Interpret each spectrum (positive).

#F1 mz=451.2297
451.2264   999 precursor
123.0412   161 C5H8NaO2+
279.1568   137
223.0932   135 C10H16NaO4+
237.1096   121
337.1620   114
193.0831   113 C9H14NaO3+
391.2119   103 C22H31O6+ (H5NaO2 lost)
321.1314   99 C15H22NaO6+
221.1141   99 C11H18NaO3+
209.0780   89 C9H14NaO4+
235.1302   87
181.0831   84 C8H14NaO3+
363.2145   83
163.0732   82 C8H12NaO2+
293.1734   79 C17H25O4+
251.1265   73 C14H19O4+
205.0840   73
177.0893   72 C11H13O2+
179.0680   70 C8H12NaO3+
281.1373   68 C15H21O5+
391.1715   67 C19H28NaO7+ (C3H8O lost)
Tentative composition C22H36NaO8+. Another ion of the same compound would help confirm this. It comes off at 432 s.

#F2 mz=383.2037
237.1091   999 C11H18NaO4+
197.0777   751 C8H14NaO4+
383.2016   674 precursor
177.0881   543 C9H14NaO2+
295.1511   438
123.0413   414 C5H8NaO2+
181.0830   356 C8H14NaO3+
137.0569   200 C6H10NaO2+
139.0364   164 C5H8NaO3+
253.1408   132
135.0777   111 C7H12NaO+
163.0721   87 C8H12NaO2+
195.0990   79 C9H16NaO3+
97.0641   77 C6H9O+
123.0793   74
293.1344   72 C14H22NaO5+ (C4H10O2 lost)
301.2151   72
347.2213   71
137.0953   68 C9H13O+
121.0620   67 C6H10NaO+
329.2085   63
295.1852   61 C15H28NaO4+ (C3H4O3 lost)
Ion C18H32NaO7+, likely [M+Na]+ of C18H32O7; structure open. It comes off at 425 s.

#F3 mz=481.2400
237.1089   999 C11H18NaO4+
123.0411   814 C5H8NaO2+
251.1239   685 C12H20NaO4+
193.0831   677 C9H14NaO3+
267.1198   636
253.1048   583
181.0828   571 C8H14NaO3+
223.0928   553 C10H16NaO4+
309.1656   528 C15H26NaO5+
293.1352   509
209.0786   480
197.0768   411 C8H14NaO4+
351.1758   407 C17H28NaO6+
335.1824   386 C17H28NaO5+
207.0991   378 C10H16NaO3+
221.1145   371 C11H18NaO3+
277.1405   319
123.0798   316
249.1094   312
309.1298   301
195.0991   297 C9H16NaO3+
253.1398   296 C12H22NaO4+
Ion C23H38NaO9+, likely [M+Na]+ of C23H38O9; structure open. This scan alone may not settle the call. It comes off at 441 s.

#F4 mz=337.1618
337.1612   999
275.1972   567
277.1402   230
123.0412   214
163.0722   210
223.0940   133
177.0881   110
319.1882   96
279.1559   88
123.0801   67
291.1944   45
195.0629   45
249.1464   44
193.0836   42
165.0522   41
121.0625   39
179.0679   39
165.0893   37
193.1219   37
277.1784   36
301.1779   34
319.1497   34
Tentative composition C18H25O6+. This scan alone may not settle the call. It comes off at 423 s.

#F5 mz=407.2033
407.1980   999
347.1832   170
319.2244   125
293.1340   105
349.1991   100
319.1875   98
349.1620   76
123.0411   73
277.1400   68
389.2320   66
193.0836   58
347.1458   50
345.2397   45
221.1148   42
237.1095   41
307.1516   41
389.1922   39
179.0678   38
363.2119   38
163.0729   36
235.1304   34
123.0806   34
Losses from the precursor: H2O to 389.1922, CO2 to 363.2119, C2H4O2 to 347.1832. Ranked ion formulas (unconfirmed): C20H32NaO7+ (91% of fragment height). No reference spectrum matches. It comes off at 435 s.

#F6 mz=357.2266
255.1355   999 C17H19O2+
149.1318   965 C11H17+
277.1397   802
357.2242   757 precursor
277.1035   723
143.1057   617 C8H15O2+
205.1944   610 C15H25+
153.0902   605 C9H13O2+
109.1008   592 C8H13+
275.1244   591
321.2048   588 C19H29O4+ (2 H2O lost)
303.1942   575 C19H27O3+ (3 H2O lost)
125.1319   541 C9H17+
125.0955   538 C8H13O+
171.1013   526 C9H15O3+
295.1668   465
275.1988   446 C18H27O2+ (CH6O4 lost)
111.0434   427 C6H7O2+
311.2194   376 C18H31O4+ (CH2O2 lost)
127.0747   375 C7H11O2+
293.2114   374 C18H29O3+ (CH2O2 + H2O lost)
223.2057   369 C15H27O+
Ion C19H33O6+, likely [M+H]+ of C19H32O6; structure open. It comes off at 421 s.

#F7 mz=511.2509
209.0777   999 C7H9N6O2+
123.0412   779
267.1192   534
511.2515   484 precursor
223.0932   439
193.0823   363
381.1878   330
323.1446   313
195.0983   286 C7H11N6O+
137.0573   275
251.1257   273
207.0980   272
237.1077   261
181.0831   253 C6H9N6O+
251.0870   215
365.1919   194 C16H25N6O4+
197.0771   186
265.1021   183
253.1028   169
163.0718   166
263.1244   154
307.1510   152
Tentative composition C22H35N6O8+. This spectrum alone may not be enough to confirm it. It comes off at 452 s.

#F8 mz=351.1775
351.1766   999 precursor
237.1091   203 C11H18NaO4+
123.0412   148 C5H8NaO2+
289.2137   145
333.2022   140
263.1978   124
291.1552   109 C15H24NaO4+ (C2H4O2 lost)
293.1722   80
123.0802   74
293.1369   51
305.2091   38
249.1833   34
165.0889   33 C8H14NaO2+
177.0881   33 C9H14NaO2+
109.1006   31 C8H13+
223.0934   30 C10H16NaO4+
137.0963   29 C9H13O+
193.0834   29 C9H14NaO3+
137.0574   28 C6H10NaO2+
235.1313   28
233.1151   28
121.1010   27 C9H13+
Tentative composition C17H28NaO6+. This scan alone may not settle the call. It comes off at 453 s.

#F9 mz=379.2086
379.2094   999 precursor
291.1921   181
319.1511   116 C16H24NaO5+ (C3H8O lost)
361.1969   96 C19H30NaO5+ (H2O lost)
317.2083   54 C18H30NaO3+ (CH2O3 lost)
265.1038   53 C12H18NaO5+
333.2025   43 C18H30NaO4+ (CH2O2 lost)
321.1675   40
205.0826   30 C10H14NaO3+
291.1576   26
123.0413   25 C5H8NaO2+
209.0779   23 C9H14NaO4+
249.1095   22 C12H18NaO4+
193.0835   22 C9H14NaO3+
163.0735   19
319.1887   19
219.0994   18 C11H16NaO3+
123.0805   18
277.1774   17
251.1263   15 C14H19O4+
321.2038   14
221.1150   14
Ion C19H32NaO6+, likely [M+Na]+ of C19H32O6; structure open. It comes off at 409 s.
Structure candidates for C19H32O6 [M+Na]+, most likely first: CC1CCCC2(C)OC2CCOC(=O)CC(O)C(C)C(=O)C(C)C1O 0.14 | CC1CCCC2OC2CCOC(=O)CC(O)C(C)(C)C(=O)C(C)C1O 0.09 | Octalactin A, CC(C)C(O)CC1OC1(C)C(=O)C(C)C1CCC(C)C(O)CC(=O)O1 0.08 | CCC1OC(=O)CC(O)C(C)C(O)C(C)CC(C)C(=O)C=CC1(C)O (in silico) 0.03 | other 0.66

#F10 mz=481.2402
237.1090   999 C11H18NaO4+
309.1648   746 C15H26NaO5+
123.0410   728 C5H8NaO2+
251.1248   686 C12H20NaO4+
293.1350   624
367.2072   612
209.0775   605 C9H14NaO4+
181.0829   555 C8H14NaO3+
195.0984   536 C9H16NaO3+
193.0837   522
309.1294   472 C14H22NaO6+
223.0945   456
295.1507   441
367.1707   412 C17H28NaO7+
179.0682   393
235.1291   378 C12H20NaO3+
307.1506   362
325.1604   356 C15H26NaO6+
251.0876   349 C11H16NaO5+
253.1027   342 C11H18NaO5+
267.1190   334 C12H20NaO5+
421.2166   332 C21H34NaO7+ (C2H4O2 lost)
Ion C23H38NaO9+, likely [M+Na]+ of C23H38O9; structure open. This scan alone may not settle the call. It comes off at 417 s.

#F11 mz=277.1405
277.1403   999 precursor
123.0412   601 C5H8NaO2+
165.0518   184 C7H10NaO3+
165.0780   96
163.0725   94 C8H12NaO2+
121.0618   27 C6H10NaO+
177.0882   27 C9H14NaO2+
Ion C14H22NaO4+, likely [M+Na]+ of C14H22O4; structure open. It comes off at 431 s.

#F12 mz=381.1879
381.1873   999 precursor
251.1245   376 C12H20NaO4+
193.0830   287 C9H14NaO3+
321.1653   194 C16H26NaO5+ (C2H4O2 lost)
123.0415   174 C5H8NaO2+
123.0797   134
277.1406   101
293.2065   98 C16H30NaO3+ (C2O4 lost)
181.0839   94
267.1196   92
363.2151   91
209.0776   86 C9H14NaO4+
293.1349   80 C14H22NaO5+ (C4H8O2 lost)
319.2231   78
179.1044   76 C9H16NaO2+
251.0878   72 C11H16NaO5+
293.1703   69 C15H26NaO4+ (C3H4O3 lost)
307.1496   62 C15H24NaO5+ (C3H6O2 lost)
223.0931   61 C10H16NaO4+
195.0987   58 C9H16NaO3+
323.1808   57 C16H28NaO5+ (C2H2O2 lost)
235.1293   56 C12H20NaO3+
Tentative composition C18H30NaO7+. This scan alone may not settle the call. It comes off at 424 s.

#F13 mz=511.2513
123.0412   999
209.0781   790 C7H9N6O2+
223.0930   716
181.0830   556 C6H9N6O+
267.1201   449
237.1089   405
323.1429   327
251.1246   319
235.1296   315
253.1041   314
311.1437   310
195.0989   302 C7H11N6O+
281.1342   282
193.0824   271
179.1037   253 C7H11N6+
265.1044   250
197.0774   237
137.0567   222
207.0987   220 C8H11N6O+
179.0674   205 C6H7N6O+
339.1407   196
353.1555   187
Tentative composition C22H35N6O8+. This spectrum alone may not be enough to confirm it. It comes off at 428 s.
Structure candidates for C22H34N6O8 [M+H]+, most likely first: CC(NC(=O)C1CCCN1C(=O)CNC(=O)C1CC(O)CN1C(=O)C1CCCN1C(=O)CN)C(=O)O 0.39 | other 0.61

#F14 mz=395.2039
395.2003   999 precursor
223.0937   179 C10H16NaO4+
193.0827   177 C9H14NaO3+
223.1293   177 C11H20NaO3+
237.1454   158 C12H22NaO3+
123.0414   137 C5H8NaO2+
207.0994   131
307.1486   128 C15H24NaO5+ (C4H8O2 lost)
281.1700   121 C14H26NaO4+
237.1097   112
181.0831   110 C8H14NaO3+
335.1805   101 C17H28NaO5+ (C2H4O2 lost)
335.1434   93 C16H24NaO6+ (C3H8O lost)
165.0882   92 C8H14NaO2+
235.1283   85 C12H20NaO3+
337.1602   85 C16H26NaO6+ (C3H6O lost)
307.1859   80 C16H28NaO4+ (C3H4O3 lost)
123.0800   79
209.0781   79 C9H14NaO4+
205.0816   74 C10H14NaO3+
249.1078   73 C12H18NaO4+
137.0949   73 C9H13O+
Tentative composition C19H32NaO7+. Another ion of the same compound would help confirm this. It comes off at 418 s.

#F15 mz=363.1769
363.1748   999 precursor
193.0829   76 C9H14NaO3+
275.1605   61 C15H24NaO3+ (C3H4O3 lost)
303.1556   47 C16H24NaO4+ (C2H4O2 lost)
209.0780   45 C9H14NaO4+
317.1722   44 C17H26NaO4+ (CH2O2 lost)
205.1197   38 C11H18NaO2+
263.1241   36 C13H20NaO4+
345.1679   29 C18H26NaO5+ (H2O lost)
305.1714   27
345.1961   25
123.0412   25 C5H8NaO2+
261.1822   23
207.0993   21
123.0795   19
229.1546   17 C14H22NaO+
265.1033   16 C12H18NaO5+ (C6H10O lost)
218.9825   16
179.0668   15 C8H12NaO3+
217.1204   14
249.1090   13 C12H18NaO4+
223.0933   12 C10H16NaO4+
Tentative composition C18H28NaO6+. It comes off at 436 s.

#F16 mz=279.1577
279.1559   999 precursor
165.0882   77
123.0413   74
261.1474   34 C16H21O3+ (H2O lost)
221.1153   25 C13H17O3+ (C3H6O lost)
199.9822   24
123.0800   21
179.1048   18 C11H15O2+
99.0442   17 C5H7O2+
233.1537   16 C15H21O2+ (CH2O2 lost)
219.1380   15 C14H19O2+ (C2H4O2 lost)
243.1384   14 C16H19O2+ (2 H2O lost)
122.0729   13 C8H10O+•
153.0527   13
137.0963   12 C9H13O+
193.0839   12 C11H13O3+ (C5H10O lost)
215.1445   11
151.1118   11 C10H15O+
261.1855   11
165.0525   10
219.1011   10 C13H15O3+ (C3H8O lost)
139.0754   10 C8H11O2+
Tentative composition C16H23O4+. It comes off at 416 s.

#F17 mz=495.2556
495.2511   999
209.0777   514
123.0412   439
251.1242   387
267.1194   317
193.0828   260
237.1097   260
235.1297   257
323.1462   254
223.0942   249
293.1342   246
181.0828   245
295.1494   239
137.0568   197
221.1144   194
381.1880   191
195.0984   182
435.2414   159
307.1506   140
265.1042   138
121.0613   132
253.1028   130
Ranked ion formulas (unconfirmed): C24H40NaO9+ (96% of fragment height). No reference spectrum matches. It comes off at 417 s.

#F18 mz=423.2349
423.2370   999 precursor
277.1774   442 C15H26NaO3+
251.1249   370
193.0829   232 C9H14NaO3+
363.2101   186 C19H32NaO5+ (C2H4O2 lost)
363.1816   176
223.0941   165
335.1829   142
123.0410   131 C5H8NaO2+
237.1091   124 C11H18NaO4+
251.0889   112 C11H16NaO5+
179.1046   109
169.0469   93 C6H10NaO4+
365.1939   91
179.0672   85 C8H12NaO3+
209.0789   84
293.1365   77 C14H22NaO5+
309.1682   77
235.1306   76
277.1415   75 C14H22NaO4+
265.1416   75
349.1942   69
Tentative composition C21H36NaO7+. This scan alone may not settle the call. It comes off at 442 s.
Structure candidates for C21H36O7 [M+Na]+, most likely first: COC(=O)CCCCCCC1C(OC(C)=O)CC(OC2CCCCO2)C1CO 0.11 | other 0.89

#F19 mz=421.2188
421.2187   999 precursor
333.2029   119
361.1978   113 C19H30NaO5+ (C2H4O2 lost)
361.1600   87 C18H26NaO6+ (C3H8O lost)
251.1251   58
237.1091   48 C11H18NaO4+
363.1753   42 C18H28NaO6+ (C3H6O lost)
193.0831   41 C9H14NaO3+
307.1510   41
249.1093   39
403.2079   39 C21H32NaO6+ (H2O lost)
209.0783   34 C9H14NaO4+
275.1602   33 C15H24NaO3+
235.1293   31 C12H20NaO3+
221.1138   30 C11H18NaO3+
263.1255   27
333.1670   27
123.0412   27 C5H8NaO2+
251.0885   25
277.1404   25
321.1658   24 C16H26NaO5+
359.2175   23 C20H32NaO4+ (CH2O3 lost)
Ion C21H34NaO7+, likely [M+Na]+ of C21H34O7; structure open. It comes off at 437 s.

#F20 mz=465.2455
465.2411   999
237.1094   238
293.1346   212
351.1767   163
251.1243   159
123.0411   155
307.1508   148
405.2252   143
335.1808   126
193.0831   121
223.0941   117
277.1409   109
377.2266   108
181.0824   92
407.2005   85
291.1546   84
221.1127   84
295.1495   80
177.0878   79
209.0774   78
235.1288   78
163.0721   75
Losses from the precursor: C2H4O2 to 405.2252. No formula scored well. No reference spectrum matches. It comes off at 444 s.

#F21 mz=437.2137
209.0777   999 C9H14NaO4+
251.0878   881 C11H16NaO5+
193.0829   766 C9H14NaO3+
377.1922   758 C19H30NaO6+ (C2H4O2 lost)
323.1455   726
123.0411   680 C5H8NaO2+
121.0621   538 C6H10NaO+
237.1092   434 C11H18NaO4+
223.0932   366 C10H16NaO4+
349.1969   354
207.0981   324 C10H16NaO3+
307.1511   293
137.0565   292 C6H10NaO2+
251.1227   289 C12H20NaO4+
277.1400   279 C14H22NaO4+
235.1300   271 C12H20NaO3+
267.1185   267 C12H20NaO5+
205.0839   251
349.2338   238
179.0674   234 C8H12NaO3+
317.1720   228
181.0836   225 C8H14NaO3+
Ion C21H34NaO8+, likely [M+Na]+ of C21H34O8; structure open. This scan alone may not settle the call. It comes off at 437 s.

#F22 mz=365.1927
365.1904   999 precursor
251.0883   315 C11H16NaO5+
307.1507   109
277.1768   84
209.0780   78 C9H14NaO4+
347.1828   77 C18H28NaO5+ (H2O lost)
305.1702   59 C16H26NaO4+ (C2H4O2 lost)
235.1299   52 C12H20NaO3+
123.0412   51 C5H8NaO2+
305.1345   38 C15H22NaO5+ (C3H8O lost)
193.0832   35 C9H14NaO3+
149.0567   33 C7H10NaO2+
179.1049   33
265.1040   31 C12H18NaO5+
251.1219   28
165.0883   26 C8H14NaO2+
221.1137   26 C11H18NaO3+
223.0936   25 C10H16NaO4+
179.0674   22 C8H12NaO3+
191.0671   21 C9H12NaO3+
123.0800   20
277.1415   20
Ion C18H30NaO6+, likely [M+Na]+ of C18H30O6; structure open. It comes off at 415 s.

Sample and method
Instrument: LTQ Orbitrap Elite
Material: sea spray aerosol on filter
Run type: standard
Project: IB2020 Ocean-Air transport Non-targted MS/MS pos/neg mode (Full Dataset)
